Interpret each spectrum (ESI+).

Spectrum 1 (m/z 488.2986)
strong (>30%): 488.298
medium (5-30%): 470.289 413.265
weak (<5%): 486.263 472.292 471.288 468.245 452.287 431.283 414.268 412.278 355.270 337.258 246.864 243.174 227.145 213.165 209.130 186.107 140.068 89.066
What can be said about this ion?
Likely glycocholic acid, CC(CCC(=O)NCC(=O)O)C1CCC2C3C(O)CC4CC(O)CCC4(C)C3CC(O)C12C or a close isomer (C26H43NO6, [M+Na]+). Class: Steroids and steroid derivatives. Observed at 4.2 min.
Assigned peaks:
  140.068: C5H11NNaO2+
  213.165: C16H21+
  227.145: C16H19O+
  413.265: C24H38NaO4+ (C2H5NO2 lost)
  470.289: C26H41NNaO5+ (H2O lost)
  488.298: precursor
Ranked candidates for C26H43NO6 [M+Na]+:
  glycocholic acid, CC(CCC(=O)NCC(=O)O)C1CCC2C3C(O)CC4CC(O)CCC4(C)C3CC(O)C12C (37%)
  CC(CCC(=O)NCC(=O)O)C1CCC2C3CC(O)C4CC(O)CCC4(C)C3CC(O)C12C (11%)
  CC(CCC(=O)NCC(=O)O)C1CCC2C3(O)CCC4CC(O)CCC4(C)C3CC(O)C12C (5%)
  something else (47%)

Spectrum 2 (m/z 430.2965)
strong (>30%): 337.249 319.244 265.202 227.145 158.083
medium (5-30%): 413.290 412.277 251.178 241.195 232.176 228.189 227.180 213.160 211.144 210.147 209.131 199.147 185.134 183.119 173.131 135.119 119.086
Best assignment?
Ion formula C26H40NO4+; adduct and structure open. Observed at 4.2 min.

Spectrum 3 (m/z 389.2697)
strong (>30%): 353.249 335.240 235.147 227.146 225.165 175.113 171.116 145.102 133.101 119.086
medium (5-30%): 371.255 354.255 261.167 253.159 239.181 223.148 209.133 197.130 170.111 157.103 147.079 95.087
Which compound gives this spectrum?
C24H37O4+; most likely C24H36O4 as [M+H]+. No structure assigned. Observed at 4.4 min.
Assigned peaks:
  95.087: C7H11+
  119.086: C9H11+
  133.101: C10H13+
  145.102: C11H13+
  157.103: C12H13+
  175.113: C12H15O+
  209.133: C16H17+
  225.165: C17H21+
  227.146: C16H19O+
  239.181: C18H23+
  335.240: C24H31O+ (3 H2O lost)
  353.249: C24H33O2+ (2 H2O lost)
Ranked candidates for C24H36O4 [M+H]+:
  3,12-Diketocholanic acid, CC(CCC(=O)O)C1CCC2C3CCC4CC(=O)CCC4(C)C3CC(=O)C12C (7%)
  3beta-Hydroxy-7-oxochol-5-en-24-oic Acid, CC(CCC(=O)O)C1CCC2C3C(=O)C=C4CC(O)CCC4(C)C3CCC12C (4%)
  something else (89%)

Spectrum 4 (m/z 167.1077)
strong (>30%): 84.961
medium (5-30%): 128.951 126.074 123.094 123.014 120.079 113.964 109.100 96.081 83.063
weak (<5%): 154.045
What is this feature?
Tentative composition C10H15O2+. This scan alone may not settle the call. Much of the strong signal is not assigned to this ion. Observed at 4.5 min.

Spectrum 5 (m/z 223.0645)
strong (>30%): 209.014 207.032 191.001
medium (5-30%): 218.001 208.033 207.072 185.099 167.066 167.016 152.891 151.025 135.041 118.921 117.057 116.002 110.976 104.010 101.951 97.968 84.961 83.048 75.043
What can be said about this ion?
Tentative composition C9H19S3+. This scan alone may not settle the call. Much of the strong signal is not assigned to this ion. Observed at 4.5 min.

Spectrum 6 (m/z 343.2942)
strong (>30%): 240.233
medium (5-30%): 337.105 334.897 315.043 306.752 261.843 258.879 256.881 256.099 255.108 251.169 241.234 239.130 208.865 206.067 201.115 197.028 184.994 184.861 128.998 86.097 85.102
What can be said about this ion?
Tentative composition C19H39N2O3+. Observed at 4.6 min.
Assigned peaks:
  85.102: C6H13+
  86.097: C5H12N+
  240.233: C15H30NO+

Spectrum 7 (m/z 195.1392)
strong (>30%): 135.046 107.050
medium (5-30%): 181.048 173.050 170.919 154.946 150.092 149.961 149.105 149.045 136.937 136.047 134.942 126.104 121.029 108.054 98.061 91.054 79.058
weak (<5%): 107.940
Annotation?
Tentative composition C12H19O2+. This scan alone may not settle the call. Much of the strong signal is not assigned to this ion. Observed at 4.7 min.

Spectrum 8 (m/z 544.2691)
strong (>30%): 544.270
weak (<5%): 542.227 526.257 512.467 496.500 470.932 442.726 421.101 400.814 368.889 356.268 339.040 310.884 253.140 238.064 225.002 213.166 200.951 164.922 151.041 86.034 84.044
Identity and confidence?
Tentative composition C31H39NNaO6+. This scan alone may not settle the call. Observed at 4.8 min.

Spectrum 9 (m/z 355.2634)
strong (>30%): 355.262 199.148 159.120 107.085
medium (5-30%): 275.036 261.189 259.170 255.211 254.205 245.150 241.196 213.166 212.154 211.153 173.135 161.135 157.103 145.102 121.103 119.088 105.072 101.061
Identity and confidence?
C24H35O2+; most likely C24H38O4 as [M+H-2H2O]+. No structure assigned. Observed at 4.8 min.
Assigned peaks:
  101.061: C5H9O2+
  105.072: C8H9+
  107.085: C8H11+
  145.102: C11H13+
  157.103: C12H13+
  173.135: C13H17+
  199.148: C15H19+
  213.166: C16H21+
  241.196: C18H25+
  255.211: C19H27+
  259.170: C17H23O2+ (C7H12 lost)
  261.189: C17H25O2+ (C7H10 lost)
  355.262: precursor
Ranked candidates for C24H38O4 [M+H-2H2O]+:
  Apocholic acid, CC(CCC(=O)O)C1CCC2=C3CCC4CC(O)CCC4(C)C3CC(O)C21C (30%)
  CC(CCC(=O)O)C1CCC2C3C(O)CC4CCC=CC4(C)C3CC(O)C12C (15%)
  CC(CCC(=O)O)=C1CCC2C3C(O)CC4CC(O)CCC4(C)C3CCC12C (3%)
  something else (52%)

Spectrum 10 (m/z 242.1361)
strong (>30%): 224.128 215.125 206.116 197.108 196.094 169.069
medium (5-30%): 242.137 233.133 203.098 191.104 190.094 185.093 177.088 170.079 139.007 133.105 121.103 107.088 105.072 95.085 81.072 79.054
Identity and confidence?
Mass differences fit H2O to 224.128, HCN to 215.125, 2 H2O to 206.116, C2H6O to 196.094. Small ions: 121.103 C9H13+, 81.072 C6H9+. Observed at 4.9 min.

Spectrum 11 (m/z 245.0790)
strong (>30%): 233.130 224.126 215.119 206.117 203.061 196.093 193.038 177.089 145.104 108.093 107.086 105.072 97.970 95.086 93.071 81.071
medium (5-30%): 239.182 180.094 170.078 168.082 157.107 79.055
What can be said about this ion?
Tentative composition C12H14NaO4+. This scan alone may not settle the call. Much of the strong signal is not assigned to this ion. Observed at 4.9 min.

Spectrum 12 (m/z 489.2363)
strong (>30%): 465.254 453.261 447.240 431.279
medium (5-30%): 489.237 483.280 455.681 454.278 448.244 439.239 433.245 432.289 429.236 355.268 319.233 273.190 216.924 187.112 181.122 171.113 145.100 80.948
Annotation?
Mass differences fit HCl to 453.261. Observed at 4.9 min.

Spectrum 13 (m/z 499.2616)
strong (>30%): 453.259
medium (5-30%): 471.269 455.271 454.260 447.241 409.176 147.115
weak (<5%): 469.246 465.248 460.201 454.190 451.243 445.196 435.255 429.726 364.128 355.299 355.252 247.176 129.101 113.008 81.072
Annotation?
Mass differences fit CO to 471.269, CH2O2 to 453.259. Observed at 4.9 min.

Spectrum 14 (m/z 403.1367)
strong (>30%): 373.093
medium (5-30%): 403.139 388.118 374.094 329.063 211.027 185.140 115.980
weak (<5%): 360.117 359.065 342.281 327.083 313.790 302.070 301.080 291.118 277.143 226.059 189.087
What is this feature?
C21H23O8+; most likely C21H22O8 as [M+H]+. No structure assigned. This scan alone may not settle the call. Observed at 5.0 min.
Assigned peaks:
  373.093: C19H17O8+ (C2H6 lost)
  403.139: precursor
Ranked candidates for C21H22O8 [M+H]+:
  Hexamethylquercetagetin, COc1ccc(-c2oc3cc(OC)c(OC)c(OC)c3c(=O)c2OC)cc1OC (10%)
  COc1ccc(OC)c(-c2cc(=O)c3c(OC)c(OC)c(OC)c(OC)c3o2)c1 (5%)
  Nobiletin, COc1ccc(-c2cc(=O)c3c(OC)c(OC)c(OC)c(OC)c3o2)cc1OC (5%)
  something else (80%)

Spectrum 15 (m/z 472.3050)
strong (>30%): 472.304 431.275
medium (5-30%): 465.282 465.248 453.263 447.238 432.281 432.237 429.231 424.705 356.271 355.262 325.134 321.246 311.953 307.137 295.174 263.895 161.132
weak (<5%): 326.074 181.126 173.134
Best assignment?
Likely glycodeoxycholic acid, CC(CCC(=O)NCC(=O)O)C1CCC2C3CCC4CC(O)CCC4(C)C3CC(O)C12C or a close isomer (C26H43NO5, [M+Na]+). This scan alone may not settle the call. Observed at 5.0 min.
Assigned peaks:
  173.134: C13H17+
  355.262: C22H36NaO2+
  431.275: C24H40NaO5+ (C2H3N lost)
  472.304: precursor
Ranked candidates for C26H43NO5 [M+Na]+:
  glycodeoxycholic acid, CC(CCC(=O)NCC(=O)O)C1CCC2C3CCC4CC(O)CCC4(C)C3CC(O)C12C (31%)
  Glycohyodeoxycholic acid, CC(CCC(=O)NCC(=O)O)C1CCC2C3CC(O)C4CC(O)CCC4(C)C3CCC12C (5%)
  CC(CCC(=O)O)C1CCC2C3CCC4CC(OC(=O)CN)CCC4(C)C3CC(O)C12C (4%)
  something else (60%)

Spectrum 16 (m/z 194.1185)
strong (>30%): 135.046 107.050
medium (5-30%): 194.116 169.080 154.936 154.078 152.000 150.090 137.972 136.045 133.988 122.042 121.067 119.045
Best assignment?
Ion formula C11H16NO2+; adduct and structure open. This scan alone may not settle the call. Observed at 5.0 min.
Assigned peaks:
  107.050: C7H7O+ (C4H9NO lost)
  121.067: C8H9O+ (C3H7NO lost)
  135.046: C8H7O2+ (C3H9N lost)
  194.116: precursor
Ranked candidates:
  (4-carboxyphenyl)methyl-trimethylazanium, C[N+](C)(C)Cc1ccc(C(=O)O)cc1 as [M]+ (13%)
  2-phenyl-2-(trimethylazaniumyl)acetate, C[N+](C)(C)C(C(=O)[O-])c1ccccc1 as [M+H]+ (3%)
  C[N+](C)(C)CC(=O)c1ccc(O)cc1 as [M]+ (in silico) (3%)
  something else (81%)

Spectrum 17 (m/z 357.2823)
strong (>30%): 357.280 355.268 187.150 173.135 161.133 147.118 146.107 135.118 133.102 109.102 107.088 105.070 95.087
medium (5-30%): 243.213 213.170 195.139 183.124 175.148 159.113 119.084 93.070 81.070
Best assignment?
Tentative composition C24H37O2+. Observed at 5.1 min.
Assigned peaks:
  81.070: C6H9+
  93.070: C7H9+
  95.087: C7H11+
  105.070: C8H9+
  109.102: C8H13+
  133.102: C10H13+
  135.118: C10H15+
  147.118: C11H15+
  161.133: C12H17+
  175.148: C13H19+
  187.150: C14H19+
  195.139: C12H19O2+
  243.213: C18H27+
  357.280: precursor

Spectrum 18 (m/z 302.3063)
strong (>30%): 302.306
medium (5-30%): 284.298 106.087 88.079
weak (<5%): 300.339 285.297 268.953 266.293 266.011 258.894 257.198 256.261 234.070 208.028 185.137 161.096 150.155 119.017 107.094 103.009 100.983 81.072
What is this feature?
Tentative composition C18H40NO2+. Observed at 5.1 min.

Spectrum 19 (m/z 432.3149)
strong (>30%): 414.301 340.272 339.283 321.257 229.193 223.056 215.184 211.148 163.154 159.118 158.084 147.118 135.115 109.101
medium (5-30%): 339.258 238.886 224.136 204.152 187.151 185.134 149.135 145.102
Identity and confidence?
Tentative composition C26H42NO4+. Observed at 5.1 min.
Assigned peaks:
  109.101: C8H13+
  145.102: C11H13+
  147.118: C11H15+
  149.135: C11H17+
  158.084: C7H12NO3+
  159.118: C12H15+
  185.134: C14H17+
  187.151: C14H19+
  211.148: C16H19+
  321.257: C24H33+
  414.301: C26H40NO3+ (H2O lost)

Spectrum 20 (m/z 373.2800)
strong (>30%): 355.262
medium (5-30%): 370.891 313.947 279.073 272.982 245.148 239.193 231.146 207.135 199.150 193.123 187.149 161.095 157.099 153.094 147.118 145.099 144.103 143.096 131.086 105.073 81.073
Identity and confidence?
Small ions: 147.118 C11H15+. Observed at 5.5 min.

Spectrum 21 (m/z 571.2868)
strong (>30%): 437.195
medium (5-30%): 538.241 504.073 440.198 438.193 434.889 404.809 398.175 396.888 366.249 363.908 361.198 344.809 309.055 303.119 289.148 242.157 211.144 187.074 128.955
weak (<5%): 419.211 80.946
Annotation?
Tentative composition C32H43O9+. This scan alone may not settle the call. Observed at 5.5 min.
Assigned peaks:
  289.148: C17H21O4+
  303.119: C24H15+
  419.211: C23H31O7+
  437.195: C26H29O6+

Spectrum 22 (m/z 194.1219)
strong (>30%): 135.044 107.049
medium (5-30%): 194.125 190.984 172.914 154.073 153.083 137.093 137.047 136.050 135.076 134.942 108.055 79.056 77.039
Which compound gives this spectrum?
Unassigned. Observed at 5.7 min.

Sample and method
Source: Prevotella sp. oral taxon 472
Instrument: maXis
Sample metadata: extract: methanol; time: 72 h anaerobic incubation; medium: fecal culture medium with bile salts; method: polar C18 reverse phase, positive ESI, maXis Q-ToF; material: bacterial culture; strain: Prevotella sp. F0295
Dataset: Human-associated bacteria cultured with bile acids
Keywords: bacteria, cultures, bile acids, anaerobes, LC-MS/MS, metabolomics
